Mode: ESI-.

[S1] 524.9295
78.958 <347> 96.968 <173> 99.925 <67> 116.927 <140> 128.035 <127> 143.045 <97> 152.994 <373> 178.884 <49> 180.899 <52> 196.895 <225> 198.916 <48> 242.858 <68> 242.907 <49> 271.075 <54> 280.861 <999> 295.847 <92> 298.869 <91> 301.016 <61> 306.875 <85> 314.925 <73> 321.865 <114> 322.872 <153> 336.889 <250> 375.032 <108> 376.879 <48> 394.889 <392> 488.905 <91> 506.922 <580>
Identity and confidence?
Likely inorganic or metal-containing ion. Confidence 0.80.

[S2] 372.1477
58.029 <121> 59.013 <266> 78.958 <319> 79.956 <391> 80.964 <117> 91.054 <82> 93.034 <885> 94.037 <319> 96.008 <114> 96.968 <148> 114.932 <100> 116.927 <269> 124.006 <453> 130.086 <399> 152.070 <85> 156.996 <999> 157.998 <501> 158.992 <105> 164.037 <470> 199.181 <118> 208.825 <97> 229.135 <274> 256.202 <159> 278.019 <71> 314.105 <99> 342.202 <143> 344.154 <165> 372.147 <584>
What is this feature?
Ion formula probably C17H26NO6S-. A better scan would help confirm this.

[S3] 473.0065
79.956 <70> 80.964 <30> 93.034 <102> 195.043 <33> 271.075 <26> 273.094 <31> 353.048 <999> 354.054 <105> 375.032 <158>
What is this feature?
Likely inorganic or metal-containing ion. A better scan would help confirm this. Confidence 0.72.

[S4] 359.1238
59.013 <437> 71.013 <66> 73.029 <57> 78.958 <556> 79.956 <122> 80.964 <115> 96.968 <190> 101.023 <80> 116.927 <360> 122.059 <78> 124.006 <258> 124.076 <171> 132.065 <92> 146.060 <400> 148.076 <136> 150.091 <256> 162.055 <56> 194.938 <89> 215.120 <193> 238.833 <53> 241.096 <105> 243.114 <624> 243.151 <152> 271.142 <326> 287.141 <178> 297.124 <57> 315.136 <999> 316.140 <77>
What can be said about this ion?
By mass alone: 132.065 C5H10NO3-, 124.076 C7H10NO-, 101.023 C4H5O3-, 73.029 C3H5O2-, 59.013 C2H3O2-.

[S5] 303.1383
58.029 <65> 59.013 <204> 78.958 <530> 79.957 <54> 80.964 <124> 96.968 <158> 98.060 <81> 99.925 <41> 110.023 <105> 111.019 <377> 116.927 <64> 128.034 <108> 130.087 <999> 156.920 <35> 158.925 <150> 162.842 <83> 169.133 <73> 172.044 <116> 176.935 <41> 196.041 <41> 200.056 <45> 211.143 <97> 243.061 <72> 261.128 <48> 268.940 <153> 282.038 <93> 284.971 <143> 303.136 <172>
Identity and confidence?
By mass alone: 130.087 C6H12NO2-, 128.034 C5H6NO3-, 111.019 C4H3N2O2-, 110.023 C5H4NO2-, 58.029 C2H4NO-.

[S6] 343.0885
59.013 <273> [C2H3O2-] 73.029 <69> [C3H5O2-] 74.024 <204> [C2H4NO2-] 78.958 <999> [CClO2-] 79.956 <141> 80.964 <187> 86.023 <72> [C3H4NO2-] 87.007 <85> [C3H3O3-] 91.054 <185> [C7H7-] 96.959 <288> 96.968 <217> [CH2ClO3-] 98.023 <383> [C4H4NO2-] 115.920 <82> 116.927 <275> 124.006 <84> [C2H6NO3S-] 128.033 <119> 130.087 <75> [C6H12NO2-] 134.046 <540> 158.925 <69> 217.986 <75> 229.135 <561> 233.094 <196> [C9H17N2O3S-] 241.072 <80> 260.893 <83> 283.262 <97> 301.016 <96> 306.748 <70> 307.112 <97>
What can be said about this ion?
Tentatively benzylpenilloic acid, CC1(C)SC(CNC(=O)Cc2ccccc2)NC1C(=O)O (C15H20N2O3S, [M+Cl]-). This ion alone may not settle the call. Confidence 0.57.

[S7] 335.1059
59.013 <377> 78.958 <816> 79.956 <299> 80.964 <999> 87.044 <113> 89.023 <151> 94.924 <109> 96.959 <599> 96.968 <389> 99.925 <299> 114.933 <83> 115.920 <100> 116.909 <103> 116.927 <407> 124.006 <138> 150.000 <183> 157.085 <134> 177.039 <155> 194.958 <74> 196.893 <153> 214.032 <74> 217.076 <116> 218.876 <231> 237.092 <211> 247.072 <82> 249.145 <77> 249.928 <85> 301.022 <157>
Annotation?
By mass alone: 89.023 C3H5O3-, 87.044 C4H7O2-. Often a marker: 89.023 (lactate); isomers are possible.

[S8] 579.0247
73.039 <38> 78.958 <999> [O3P-] 88.039 <131> [C3H6NO2-] 96.968 <248> [H2O4P-] 111.019 <365> [C4H3N2O2-] 116.927 <94> 128.035 <117> [C5H6NO3-] 140.148 <36> 143.045 <93> [C5H7N2O3-] 152.995 <95> [C3H6O5P-] 158.925 <632> 179.046 <46> 210.999 <39> 216.956 <37> 228.029 <37> 243.147 <49> 254.992 <138> 272.958 <138> 280.020 <42> [C8H11NO8P-] 281.748 <41> 301.022 <68> 305.020 <65> [C14H10O6P-] 323.027 <123> 349.185 <46> 375.032 <66> 384.980 <86> [C10H10O14P-] 402.997 <192> 473.054 <38>
Best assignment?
Likely Uridine 5'-diphosphoglucuronic acid, O=C(O)C1OC(OP(=O)(O)OP(=O)(O)OCC2OC(n3ccc(=O)[nH]c3=O)C(O)C2O)C(O)C(O)C1O or a close isomer (C15H22N2O18P2, [M-H]-). Likely class: Pyrimidine nucleotides. Confidence 0.86.
Possible structures for C15H22N2O18P2 [M-H]- (probability): Uridine 5'-diphosphoglucuronic acid, O=C(O)C1OC(OP(=O)(O)OP(=O)(O)OCC2OC(n3ccc(=O)[nH]c3=O)C(O)C2O)C(O)C(O)C1O: 86% | something else: 14%

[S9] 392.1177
59.013 <73> [C2H3O2-] 61.987 <42> 78.958 <296> 80.964 <33> 87.008 <999> [C3H3O3-] 96.959 <36> 96.968 <54> 98.060 <193> [C5H8NO-] 99.925 <24> 116.927 <63> 134.046 <52> [C4H8NO4-] 150.000 <41> 158.925 <55> 170.044 <88> [C7H8NO4-] 243.085 <36> 271.075 <36> 272.079 <52> 301.033 <25> 375.024 <43>
What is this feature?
C15H22NO11-; most likely C15H23NO11 as [M-H]-. No structure assigned. Confidence 0.86.
Possible structures for C15H23NO11 [M-H]- (probability): CC(=O)NC1C(O)CC(O)(C(=O)O)OC1C(O)C(COC(C)=O)OC(C)=O: 9% | CC(=O)NC1C(O)CC(O)(C(=O)O)OC1C(OC(C)=O)C(O)COC(C)=O: 7% | something else: 84%

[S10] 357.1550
59.013 <999> [C2H3O2-] 71.013 <235> [C3H3O2-] 73.028 <165> [C3H5O2-] 78.958 <470> 79.956 <58> 80.964 <82> 81.952 <114> 82.960 <51> 85.028 <202> [C4H5O2-] 89.023 <74> [C3H5O3-] 93.033 <139> [C6H5O-] 94.037 <59> 96.959 <33> 96.968 <146> 97.029 <72> [C5H5O2-] 101.023 <242> [C4H5O3-] 103.039 <44> [C4H7O3-] 113.023 <46> [C5H5O3-] 115.039 <53> [C5H7O3-] 116.927 <279> 124.007 <103> 131.034 <48> [C5H7O4-] 163.061 <363> [C6H11O5-] 196.047 <38> 218.155 <53> 237.092 <69> 275.096 <44> 297.136 <146>
What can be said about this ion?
Ion formula probably C17H25O8-. A better scan would help confirm this. Confidence 0.69.

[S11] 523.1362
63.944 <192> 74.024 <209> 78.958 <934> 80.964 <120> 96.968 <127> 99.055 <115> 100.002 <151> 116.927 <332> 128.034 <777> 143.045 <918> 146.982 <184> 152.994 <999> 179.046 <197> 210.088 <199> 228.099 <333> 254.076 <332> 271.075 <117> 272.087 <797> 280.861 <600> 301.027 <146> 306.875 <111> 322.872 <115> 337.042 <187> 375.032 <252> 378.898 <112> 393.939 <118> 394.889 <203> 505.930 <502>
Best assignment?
By mass alone: 143.045 C5H7N2O3-, 128.034 C5H6NO3-, 99.055 C4H7N2O-, 74.024 C2H4NO2-. Often a marker: 74.024 (glycinate); isomers are possible.

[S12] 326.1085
59.013 <107> [C2H3O2-] 78.958 <165> 79.956 <29> 80.964 <22> 96.959 <29> 96.969 <38> 116.927 <24> 134.046 <999> 183.012 <35> 266.090 <20>
Identity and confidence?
Tentatively Adenosine, Nc1ncnc2c1ncn2C1OC(CO)C(O)C1O (C10H13N5O4, [M+CH3COO]-). Likely class: Purine nucleosides. Confidence 0.69.
Possible structures for C10H13N5O4 [M+CH3COO]- (probability): Adenosine, Nc1ncnc2c1ncn2C1OC(CO)C(O)C1O: 69% | something else: 31%

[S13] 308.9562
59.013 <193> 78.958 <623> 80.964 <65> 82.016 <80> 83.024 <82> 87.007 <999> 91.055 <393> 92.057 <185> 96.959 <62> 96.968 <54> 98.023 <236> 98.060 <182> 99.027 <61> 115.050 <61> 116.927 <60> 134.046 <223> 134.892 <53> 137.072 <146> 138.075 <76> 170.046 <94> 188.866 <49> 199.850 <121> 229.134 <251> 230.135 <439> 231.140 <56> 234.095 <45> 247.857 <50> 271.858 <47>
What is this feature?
By mass alone: 98.023 C4H4NO2-, 91.055 C7H7-, 87.007 C3H3O3-, 83.024 C3H3N2O-, 59.013 C2H3O2-.

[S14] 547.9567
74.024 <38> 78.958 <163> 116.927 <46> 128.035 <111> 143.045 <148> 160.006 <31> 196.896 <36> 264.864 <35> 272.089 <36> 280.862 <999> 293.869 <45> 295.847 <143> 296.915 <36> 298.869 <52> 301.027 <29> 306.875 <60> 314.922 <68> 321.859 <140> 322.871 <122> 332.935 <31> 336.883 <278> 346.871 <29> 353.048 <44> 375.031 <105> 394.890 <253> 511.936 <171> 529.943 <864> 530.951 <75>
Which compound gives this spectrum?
Likely inorganic or metal-containing ion. Confidence 0.80.

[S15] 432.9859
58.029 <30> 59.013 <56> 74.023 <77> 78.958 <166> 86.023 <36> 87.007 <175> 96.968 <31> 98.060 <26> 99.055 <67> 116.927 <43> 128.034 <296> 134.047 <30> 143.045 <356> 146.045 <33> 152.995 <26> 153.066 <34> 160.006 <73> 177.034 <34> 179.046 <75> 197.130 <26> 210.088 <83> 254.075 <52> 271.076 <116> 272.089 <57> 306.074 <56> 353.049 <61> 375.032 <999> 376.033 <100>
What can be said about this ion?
By mass alone: 143.045 C5H7N2O3-, 128.034 C5H6NO3-, 99.055 C4H7N2O-, 87.007 C3H3O3-, 74.023 C2H4NO2-, 59.013 C2H3O2-.

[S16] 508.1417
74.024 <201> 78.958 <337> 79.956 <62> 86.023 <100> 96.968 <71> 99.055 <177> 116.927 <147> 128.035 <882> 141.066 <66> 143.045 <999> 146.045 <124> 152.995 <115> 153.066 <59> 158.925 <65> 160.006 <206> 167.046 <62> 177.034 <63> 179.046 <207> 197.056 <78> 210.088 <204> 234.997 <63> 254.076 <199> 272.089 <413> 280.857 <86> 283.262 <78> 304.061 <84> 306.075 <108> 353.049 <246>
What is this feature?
By mass alone: 153.066 C7H9N2O2-, 146.045 C5H8NO4-, 143.045 C5H7N2O3-, 141.066 C6H9N2O2-, 128.035 C5H6NO3-, 99.055 C4H7N2O-, 86.023 C3H4NO2-, 74.024 C2H4NO2-. Often a marker: 74.024 (glycinate); isomers are possible.

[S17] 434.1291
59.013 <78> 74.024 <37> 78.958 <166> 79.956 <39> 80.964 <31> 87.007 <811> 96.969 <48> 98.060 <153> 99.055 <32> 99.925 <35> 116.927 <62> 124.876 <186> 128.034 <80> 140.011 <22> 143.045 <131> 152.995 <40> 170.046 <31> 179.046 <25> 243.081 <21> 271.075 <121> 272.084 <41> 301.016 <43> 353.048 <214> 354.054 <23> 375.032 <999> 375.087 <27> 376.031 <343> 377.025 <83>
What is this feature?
By mass alone: 143.045 C5H7N2O3-, 128.034 C5H6NO3-.

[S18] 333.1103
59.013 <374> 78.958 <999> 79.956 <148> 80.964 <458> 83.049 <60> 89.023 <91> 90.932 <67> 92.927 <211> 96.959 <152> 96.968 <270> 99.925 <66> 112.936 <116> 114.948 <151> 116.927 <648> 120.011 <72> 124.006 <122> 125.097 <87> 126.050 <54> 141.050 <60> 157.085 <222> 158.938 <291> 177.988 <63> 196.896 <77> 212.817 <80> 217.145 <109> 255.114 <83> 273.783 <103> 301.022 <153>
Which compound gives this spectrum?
By mass alone: 125.097 C8H13O-, 89.023 C3H5O3-, 83.049 C5H7O-, 59.013 C2H3O2-.

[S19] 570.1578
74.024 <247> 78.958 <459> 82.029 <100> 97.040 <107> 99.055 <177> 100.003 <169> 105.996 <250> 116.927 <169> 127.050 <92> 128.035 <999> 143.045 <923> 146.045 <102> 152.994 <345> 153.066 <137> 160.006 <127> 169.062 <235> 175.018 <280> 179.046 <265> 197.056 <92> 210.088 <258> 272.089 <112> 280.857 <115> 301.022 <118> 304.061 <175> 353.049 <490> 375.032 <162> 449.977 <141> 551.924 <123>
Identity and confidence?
By mass alone: 153.066 C7H9N2O2-, 146.045 C5H8NO4-, 143.045 C5H7N2O3-, 128.035 C5H6NO3-, 127.050 C5H7N2O2-, 100.003 C3H2NO3-, 99.055 C4H7N2O-, 97.040 C4H5N2O-, 82.029 C4H4NO-, 74.024 C2H4NO2-. Often a marker: 74.024 (glycinate); isomers are possible.

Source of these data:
Source given for the study: Rattus norvegicus
Acquired on: Thermo Q Exactive HF-X Orbitrap
Sample: method: negative ion mode, reversed phase HSS T3; chromatography: Reversed phase; ACQUITY UPLC HSS T3 (100 x 2.1mm,1.8um); material: Rat H9C2 cell line
Project: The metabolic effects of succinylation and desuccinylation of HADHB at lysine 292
